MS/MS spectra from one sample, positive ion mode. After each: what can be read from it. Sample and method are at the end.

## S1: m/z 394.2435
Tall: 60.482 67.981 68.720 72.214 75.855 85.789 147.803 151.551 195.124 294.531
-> Best ion formula, uncertain: C18H36NO8+. This ion alone may not settle the call. Some main peaks are unassigned, so the spectrum may be mixed. The spectrum may be mixed. Observed at 830 s. Energy setting: 30.

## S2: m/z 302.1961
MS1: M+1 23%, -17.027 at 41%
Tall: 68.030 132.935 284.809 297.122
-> Best ion formula, uncertain: C15H28NO5+. A better scan would help confirm this. Some main peaks are unassigned, so the spectrum may be mixed. Observed at 829 s. Energy setting: 30.

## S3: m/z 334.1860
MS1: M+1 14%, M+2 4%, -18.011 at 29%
Tall: 97.065 [C6H9O+] 101.060 [C5H9O2+] 113.060 [C6H9O2+] 131.069 [C6H11O3+] 169.086 [C9H13O3+] 184.976
Medium: 52.920 101.074 109.065 [C7H9O+]
-> Ion C15H28NO7+, likely [M+NH4]+ of C15H24O7; structure open. Observed at 830 s. Energy setting: 30.

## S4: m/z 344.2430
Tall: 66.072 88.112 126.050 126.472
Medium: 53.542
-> Best ion formula, uncertain: C18H34NO5+. A better scan would help confirm this. Some main peaks are unassigned, so the spectrum may be mixed. The spectrum may be mixed. Observed at 829 s. Energy setting: 30.

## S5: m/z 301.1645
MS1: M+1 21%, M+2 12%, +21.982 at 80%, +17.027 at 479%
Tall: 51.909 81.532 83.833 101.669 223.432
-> Best ion formula, uncertain: C15H25O6+. This ion alone may not settle the call. Some main peaks are unassigned, so the spectrum may be mixed. Observed at 831 s. Energy setting: 30.

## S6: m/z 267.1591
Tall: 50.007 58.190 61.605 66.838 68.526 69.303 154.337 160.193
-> Ion formula C15H23O4+; adduct and structure open. A better scan would help confirm this. Some main peaks are unassigned, so the spectrum may be mixed. Observed at 830 s. Energy setting: 30.

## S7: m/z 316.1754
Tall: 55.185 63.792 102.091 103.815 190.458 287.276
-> Best ion formula, uncertain: C15H26NO6+. A better scan would help confirm this. Some main peaks are unassigned, so the spectrum may be mixed. The spectrum may be mixed. Observed at 831 s. Energy setting: 30.

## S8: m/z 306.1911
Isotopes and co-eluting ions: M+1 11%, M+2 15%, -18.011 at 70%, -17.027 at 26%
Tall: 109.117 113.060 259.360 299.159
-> Best ion formula, uncertain: C14H28NO6+. A better scan would help confirm this. Some main peaks are unassigned, so the spectrum may be mixed. Observed at 831 s. Energy setting: 30.

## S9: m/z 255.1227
Tall: 97.064 [C6H9O+] 111.044 [C6H7O2+] 152.934 166.033
-> Best ion formula, uncertain: C13H19O5+. A better scan would help confirm this. The spectrum may be mixed. Observed at 831 s. Energy setting: 30.

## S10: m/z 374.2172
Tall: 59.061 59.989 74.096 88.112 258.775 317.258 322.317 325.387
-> Best ion formula, uncertain: C18H32NO7+. A better scan would help confirm this. Some main peaks are unassigned, so the spectrum may be mixed. The spectrum may be mixed. Observed at 829 s. Energy setting: 30.

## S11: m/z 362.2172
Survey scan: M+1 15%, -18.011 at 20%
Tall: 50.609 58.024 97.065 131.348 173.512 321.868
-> Best ion formula, uncertain: C17H32NO7+. A better scan would help confirm this. Some main peaks are unassigned, so the spectrum may be mixed. Observed at 829 s. Energy setting: 30.

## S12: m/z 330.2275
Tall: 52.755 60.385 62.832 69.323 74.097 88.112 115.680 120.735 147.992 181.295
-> Ion formula C17H32NO5+; adduct and structure open. A better scan would help confirm this. Some main peaks are unassigned, so the spectrum may be mixed. The spectrum may be mixed. Observed at 831 s. Energy setting: 30.

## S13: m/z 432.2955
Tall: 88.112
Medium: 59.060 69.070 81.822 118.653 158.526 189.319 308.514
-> Best ion formula, uncertain: C22H42NO7+. A better scan would help confirm this. Some main peaks are unassigned, so the spectrum may be mixed. The spectrum may be mixed. Observed at 831 s. Energy setting: 30.

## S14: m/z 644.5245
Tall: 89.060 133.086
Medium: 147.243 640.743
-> Best ion formula, uncertain: C40H70NO5+. The spectrum may be mixed. Observed at 831 s. Energy setting: 30.

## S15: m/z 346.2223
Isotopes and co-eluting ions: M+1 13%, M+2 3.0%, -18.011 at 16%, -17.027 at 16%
Tall: 80.939 88.112 [C5H14N+] 123.080 [C8H11O+] 131.847
-> Best ion formula, uncertain: C17H32NO6+. A better scan would help confirm this. Observed at 829 s. Energy setting: 30.
Structure candidates for C17H28O6 [M+NH4]+, most likely first: C=CC(=O)OCCCOCC(C)(C)COCCCOC(=O)C=C (15%) | not listed (85%)

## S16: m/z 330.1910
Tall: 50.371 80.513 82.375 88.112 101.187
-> Best ion formula, uncertain: C16H28NO6+. A better scan would help confirm this. Some main peaks are unassigned, so the spectrum may be mixed. The spectrum may be mixed. Observed at 830 s. Energy setting: 30.

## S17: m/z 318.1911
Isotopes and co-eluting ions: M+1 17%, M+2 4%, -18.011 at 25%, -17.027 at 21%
Tall: 88.112 [C5H14N+] 97.065 [C6H9O+] 99.044 [C5H7O2+] 115.075 [C6H11O2+] 157.086 [C8H13O3+] 279.820
Medium: 184.920
-> Ion formula C15H28NO6+; adduct and structure open. A better scan would help confirm this. Observed at 830 s. Energy setting: 30.

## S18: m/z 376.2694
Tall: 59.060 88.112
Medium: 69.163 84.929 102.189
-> Best ion formula, uncertain: C19H38NO6+. A better scan would help confirm this. Some main peaks are unassigned, so the spectrum may be mixed. The spectrum may be mixed. Observed at 830 s. Energy setting: 30.

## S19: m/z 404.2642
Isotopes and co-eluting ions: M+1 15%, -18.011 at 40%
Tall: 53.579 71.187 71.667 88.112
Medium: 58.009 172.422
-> Best ion formula, uncertain: C20H38NO7+. A better scan would help confirm this. Some main peaks are unassigned, so the spectrum may be mixed. Observed at 830 s. Energy setting: 30.

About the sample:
Sample origin: Caenorhabditis elegans
Acquired on: Thermo Orbitrap ID-X Tribrid
Sample metadata: time: day 1 adult; material: whole worms (day 1 adults); medium: NGM plates with OP50, 51 mM NaCl; method: positive mode lipidomics, C18; genotype: osm-8(dr170) mutant; chromatography: Reversed phase; Thermo Accucore Vanquish C18+ UHPLC (100 x 2.1mm, 1.5um)
Dataset: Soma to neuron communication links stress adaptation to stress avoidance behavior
